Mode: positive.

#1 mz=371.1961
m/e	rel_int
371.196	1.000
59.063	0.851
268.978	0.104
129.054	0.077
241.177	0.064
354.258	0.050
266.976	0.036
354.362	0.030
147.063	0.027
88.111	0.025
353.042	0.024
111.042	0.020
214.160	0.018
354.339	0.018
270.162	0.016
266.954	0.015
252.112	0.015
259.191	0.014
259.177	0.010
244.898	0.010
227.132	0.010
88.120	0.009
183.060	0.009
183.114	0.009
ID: Tentative composition C21H27N2O4+. This ion alone may not settle the call. Retention 0.2 min.

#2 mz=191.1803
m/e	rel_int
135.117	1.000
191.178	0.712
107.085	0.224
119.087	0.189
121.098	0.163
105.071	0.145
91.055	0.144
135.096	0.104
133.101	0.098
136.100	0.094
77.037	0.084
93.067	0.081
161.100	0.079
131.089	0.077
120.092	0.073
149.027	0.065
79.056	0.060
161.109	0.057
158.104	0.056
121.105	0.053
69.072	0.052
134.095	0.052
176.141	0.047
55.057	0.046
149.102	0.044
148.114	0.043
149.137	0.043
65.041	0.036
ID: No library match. Ranked ion formulas (unconfirmed): C14H23+ (37% of fragment height). Assuming C14H23+: fragment formulas: 135.117 C10H15+, 133.101 C10H13+, 107.085 C8H11+, 105.071 C8H9+, 91.055 C7H7+. Neutral losses: C4H8 to 135.117. Retention 0.9 min.

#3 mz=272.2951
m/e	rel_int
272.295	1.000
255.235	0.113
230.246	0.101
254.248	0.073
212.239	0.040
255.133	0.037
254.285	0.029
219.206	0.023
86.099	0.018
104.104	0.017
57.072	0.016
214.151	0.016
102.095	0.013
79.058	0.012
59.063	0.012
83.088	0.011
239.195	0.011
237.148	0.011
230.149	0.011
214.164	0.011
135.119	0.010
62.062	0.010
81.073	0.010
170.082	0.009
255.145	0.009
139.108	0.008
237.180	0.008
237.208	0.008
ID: Tentative composition C17H38NO+. Retention 1.4 min.

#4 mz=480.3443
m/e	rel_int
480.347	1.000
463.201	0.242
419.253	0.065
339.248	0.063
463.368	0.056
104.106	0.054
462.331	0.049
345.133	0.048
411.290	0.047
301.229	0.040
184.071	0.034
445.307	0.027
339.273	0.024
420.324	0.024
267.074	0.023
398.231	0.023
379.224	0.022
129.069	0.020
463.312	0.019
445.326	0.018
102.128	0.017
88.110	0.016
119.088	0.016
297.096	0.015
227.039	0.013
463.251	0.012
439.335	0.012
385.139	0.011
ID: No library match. No formula scored well. Neutral losses: H2O to 462.331, H2O + NH3 to 445.307. Small ions: 129.069 C10H9+, 102.128 C6H16N+. Retention 1.4 min.

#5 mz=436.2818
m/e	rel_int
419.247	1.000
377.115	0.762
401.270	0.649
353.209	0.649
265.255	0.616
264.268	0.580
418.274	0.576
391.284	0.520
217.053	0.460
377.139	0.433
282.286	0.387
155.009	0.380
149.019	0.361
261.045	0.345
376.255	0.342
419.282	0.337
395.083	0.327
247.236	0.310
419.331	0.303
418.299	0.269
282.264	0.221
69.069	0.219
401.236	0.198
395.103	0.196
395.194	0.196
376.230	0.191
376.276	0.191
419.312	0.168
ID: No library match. No formula scored well. Small ions: 69.069 C5H9+. Retention 1.5 min.

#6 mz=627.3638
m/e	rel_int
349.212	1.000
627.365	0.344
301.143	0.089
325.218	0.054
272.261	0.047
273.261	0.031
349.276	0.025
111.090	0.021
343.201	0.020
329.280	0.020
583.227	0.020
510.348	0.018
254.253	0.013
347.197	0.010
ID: Tentative composition C31H57NaO9P+. This ion alone may not settle the call. Retention 1.9 min.
Assigned peaks: 627.365: C31H57NaO9P+ precursor | 325.218: C22H29O2+ | 301.143: C18H21O4+

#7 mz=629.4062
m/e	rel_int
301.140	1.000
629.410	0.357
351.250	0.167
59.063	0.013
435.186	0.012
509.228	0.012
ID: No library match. Ranked ion formulas (unconfirmed): C35H58NaO8+ (81% of fragment height). Retention 2.0 min.

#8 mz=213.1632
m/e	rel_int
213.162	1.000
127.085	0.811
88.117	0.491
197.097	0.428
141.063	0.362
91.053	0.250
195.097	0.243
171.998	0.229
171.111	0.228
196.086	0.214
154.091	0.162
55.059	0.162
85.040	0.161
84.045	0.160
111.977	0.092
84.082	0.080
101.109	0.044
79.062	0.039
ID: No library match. No formula scored well. Small ions: 91.053 C7H7+. Retention 2.1 min.

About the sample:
Organism or sample type: Mus musculus
Material: macrophages
Genotype: wild type
Method: QTOF positive mode
Treatment: adipocyte conditioned medium, palmitate + oleate
Title: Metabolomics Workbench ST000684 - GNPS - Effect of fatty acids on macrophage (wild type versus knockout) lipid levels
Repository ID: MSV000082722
